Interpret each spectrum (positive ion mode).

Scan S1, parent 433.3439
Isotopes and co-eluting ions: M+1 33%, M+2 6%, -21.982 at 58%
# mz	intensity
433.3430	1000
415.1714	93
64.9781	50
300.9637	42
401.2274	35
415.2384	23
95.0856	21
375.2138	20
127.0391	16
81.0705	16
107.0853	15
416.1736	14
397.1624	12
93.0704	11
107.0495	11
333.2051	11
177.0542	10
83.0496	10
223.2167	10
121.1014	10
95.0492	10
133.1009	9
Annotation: Best ion formula, uncertain: C29H46NaO+. Another ion of the same compound would help confirm this. Elutes at 6.3 min. Energy setting: 40.

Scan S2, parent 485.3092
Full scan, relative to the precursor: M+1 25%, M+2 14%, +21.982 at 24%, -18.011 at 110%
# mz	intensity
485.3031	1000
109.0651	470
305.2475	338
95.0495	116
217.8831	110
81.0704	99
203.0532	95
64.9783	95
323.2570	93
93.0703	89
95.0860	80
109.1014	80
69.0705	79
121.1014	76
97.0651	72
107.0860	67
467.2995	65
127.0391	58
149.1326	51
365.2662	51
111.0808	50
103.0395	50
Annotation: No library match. No confident formula. Mass differences fit H2O to 467.2995, C6H10O5 to 323.2570, C6H12O6 to 305.2475. Low-mass fragments fit 149.1326 C11H17+, 121.1014 C9H13+, 111.0808 C7H11O+, 109.1014 C8H13+, 109.0651 C7H9O+, 107.0860 C8H11+, 103.0395 C4H7O3+, 97.0651 C6H9O+, 95.0860 C7H11+, 95.0495 C6H7O+, 93.0703 C7H9+, 81.0704 C6H9+, 69.0705 C5H9+. Elutes at 6.3 min. Energy setting: 40.

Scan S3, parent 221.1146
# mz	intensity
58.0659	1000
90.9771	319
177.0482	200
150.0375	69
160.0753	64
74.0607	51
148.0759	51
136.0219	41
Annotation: Best ion formula, uncertain: C11H18NaO3+. Another ion of the same compound would help confirm this. The spectrum may be mixed. Elutes at 6.3 min. Energy setting: 40.

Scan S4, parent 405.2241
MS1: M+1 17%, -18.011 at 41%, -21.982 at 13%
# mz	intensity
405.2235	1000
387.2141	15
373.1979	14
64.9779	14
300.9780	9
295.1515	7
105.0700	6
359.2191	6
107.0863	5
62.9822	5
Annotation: Ion C21H34NaO6+, likely [M+Na]+ of C21H34O6; structure open. (p = 0.74). Elutes at 6.3 min. Energy setting: 40.
Annotated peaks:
- 105.0700 C8H9+
- 107.0863 C8H11+
- 295.1515 C14H24NaO5+
- 359.2191 C20H32NaO4+ (loss of CH2O2)
- 373.1979 C20H30NaO5+ (loss of CH4O)
- 387.2141 C21H32NaO5+ (loss of H2O)
- 405.2235 C21H34NaO6+ precursor

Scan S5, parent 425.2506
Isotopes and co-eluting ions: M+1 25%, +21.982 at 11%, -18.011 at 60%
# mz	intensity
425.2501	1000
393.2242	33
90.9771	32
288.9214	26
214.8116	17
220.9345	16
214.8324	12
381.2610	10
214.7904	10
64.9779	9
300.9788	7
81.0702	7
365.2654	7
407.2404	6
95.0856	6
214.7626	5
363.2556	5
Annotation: Ion C21H38NaO7+, likely [M+Na]+ of C21H38O7; structure open. Elutes at 6.3 min. Energy setting: 40.

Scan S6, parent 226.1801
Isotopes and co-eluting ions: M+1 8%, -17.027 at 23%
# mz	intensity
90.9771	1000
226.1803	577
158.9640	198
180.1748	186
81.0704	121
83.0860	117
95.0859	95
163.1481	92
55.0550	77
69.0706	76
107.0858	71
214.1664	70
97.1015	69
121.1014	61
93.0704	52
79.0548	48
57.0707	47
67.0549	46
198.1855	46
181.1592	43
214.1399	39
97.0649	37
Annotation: Best ion formula, uncertain: C13H24NO2+. Some main peaks are unassigned, so the spectrum may be mixed. Elutes at 6.3 min. Energy setting: 40.

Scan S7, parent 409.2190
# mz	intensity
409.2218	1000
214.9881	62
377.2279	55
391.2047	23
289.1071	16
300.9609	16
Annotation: Ion formula C20H34NaO7+; adduct and structure open. This scan alone may not settle the call. The spectrum may be mixed. Elutes at 6.3 min. Energy setting: 40.

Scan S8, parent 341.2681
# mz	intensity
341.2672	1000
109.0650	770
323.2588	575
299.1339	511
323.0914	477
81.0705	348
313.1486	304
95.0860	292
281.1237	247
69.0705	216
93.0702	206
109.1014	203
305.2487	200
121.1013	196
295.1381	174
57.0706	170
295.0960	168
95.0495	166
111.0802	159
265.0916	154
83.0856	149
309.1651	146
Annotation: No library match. No confident formula. Mass differences fit H2O to 323.2588. Low-mass fragments fit 121.1013 C9H13+, 109.1014 C8H13+, 109.0650 C7H9O+, 95.0860 C7H11+, 95.0495 C6H7O+, 93.0702 C7H9+, 83.0856 C6H11+, 81.0705 C6H9+, 69.0705 C5H9+, 57.0706 C4H9+. The spectrum may be mixed. Elutes at 6.3 min. Energy setting: 40.

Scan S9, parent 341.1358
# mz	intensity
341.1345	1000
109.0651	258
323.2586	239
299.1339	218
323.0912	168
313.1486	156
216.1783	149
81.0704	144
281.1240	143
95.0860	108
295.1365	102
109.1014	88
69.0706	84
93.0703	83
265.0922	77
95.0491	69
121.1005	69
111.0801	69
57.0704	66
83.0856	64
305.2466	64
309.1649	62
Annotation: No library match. No confident formula. Low-mass fragments fit 109.1014 C8H13+, 109.0651 C7H9O+, 95.0860 C7H11+, 93.0703 C7H9+, 83.0856 C6H11+, 81.0704 C6H9+, 69.0706 C5H9+, 57.0704 C4H9+. The spectrum may be mixed. Elutes at 6.3 min. Energy setting: 40.

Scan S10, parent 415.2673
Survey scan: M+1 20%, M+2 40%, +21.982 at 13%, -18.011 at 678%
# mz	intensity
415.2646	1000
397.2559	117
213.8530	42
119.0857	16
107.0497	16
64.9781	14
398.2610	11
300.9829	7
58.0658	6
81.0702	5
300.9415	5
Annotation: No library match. No confident formula. Low-mass fragments fit 119.0857 C9H11+, 107.0497 C7H7O+, 58.0658 C3H8N+. Elutes at 6.3 min. Energy setting: 40.

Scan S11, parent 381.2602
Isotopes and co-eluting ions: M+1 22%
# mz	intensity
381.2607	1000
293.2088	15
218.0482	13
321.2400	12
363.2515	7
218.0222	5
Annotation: Best ion formula, uncertain: C20H38NaO5+. (p = 0.68). Elutes at 6.3 min. Energy setting: 40.
Annotated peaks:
- 293.2088 C16H30NaO3+ (loss of C4H8O2)
- 321.2400 C18H34NaO3+ (loss of C2H4O2)
- 363.2515 C20H36NaO4+ (loss of H2O)
- 381.2607 C20H38NaO5+ precursor

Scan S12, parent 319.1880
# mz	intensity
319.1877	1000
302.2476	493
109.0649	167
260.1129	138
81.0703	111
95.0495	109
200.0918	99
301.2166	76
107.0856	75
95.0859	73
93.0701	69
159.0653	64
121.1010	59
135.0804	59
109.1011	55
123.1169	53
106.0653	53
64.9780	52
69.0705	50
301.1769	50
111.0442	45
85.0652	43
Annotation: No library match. No confident formula. Low-mass fragments fit 123.1169 C9H15+, 121.1010 C9H13+, 109.1011 C8H13+, 107.0856 C8H11+, 106.0653 C7H8N+, 95.0859 C7H11+, 95.0495 C6H7O+, 93.0701 C7H9+, 85.0652 C5H9O+, 81.0703 C6H9+, 69.0705 C5H9+. The spectrum may be mixed. Elutes at 6.3 min. Energy setting: 40.

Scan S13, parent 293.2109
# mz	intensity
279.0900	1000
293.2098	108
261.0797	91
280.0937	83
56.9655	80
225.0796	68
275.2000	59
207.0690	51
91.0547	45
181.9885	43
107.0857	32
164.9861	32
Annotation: Ion formula C18H29O3+; adduct and structure open. This scan alone may not settle the call. Some main peaks are unassigned, so the spectrum may be mixed. The spectrum may be mixed. Elutes at 6.3 min. Energy setting: 40.

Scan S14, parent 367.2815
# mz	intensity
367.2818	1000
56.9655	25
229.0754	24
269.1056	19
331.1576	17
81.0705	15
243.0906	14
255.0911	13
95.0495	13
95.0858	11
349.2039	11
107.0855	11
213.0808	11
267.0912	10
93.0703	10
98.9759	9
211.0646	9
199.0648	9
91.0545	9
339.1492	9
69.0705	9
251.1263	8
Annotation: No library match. No confident formula. Low-mass fragments fit 107.0855 C8H11+, 95.0858 C7H11+, 95.0495 C6H7O+, 93.0703 C7H9+, 91.0545 C7H7+, 81.0705 C6H9+, 69.0705 C5H9+. The spectrum may be mixed. Elutes at 6.3 min. Energy setting: 40.

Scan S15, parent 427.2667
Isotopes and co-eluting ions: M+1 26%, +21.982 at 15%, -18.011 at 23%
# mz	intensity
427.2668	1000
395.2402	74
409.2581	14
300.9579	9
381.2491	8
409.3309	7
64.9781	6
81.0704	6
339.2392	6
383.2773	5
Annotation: Best ion formula, uncertain: C21H40NaO7+. (p = 0.81). Elutes at 6.3 min. Energy setting: 40.
Annotated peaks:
- 81.0704 C6H9+
- 339.2392 C16H35O7+ (loss of C5H5Na)
- 383.2773 C20H40NaO5+ (loss of CO2)
- 395.2402 C20H36NaO6+ (loss of CH4O)
- 409.2581 C21H38NaO6+ (loss of H2O)
- 427.2668 C21H40NaO7+ precursor

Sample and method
Species: Triticum aestivum
Instrument: Thermo Q Exactive HF-X Orbitrap
Extract: 80% methanol
Material: grain
Method: positive polarity, C18
Strain: Zhengmai 7698
Run details: cultivar: ZM7698; chromatography: Reversed phase; Thermo Hypersil GOLD C18 (100 x 2.1mm, 1.9um)
Study: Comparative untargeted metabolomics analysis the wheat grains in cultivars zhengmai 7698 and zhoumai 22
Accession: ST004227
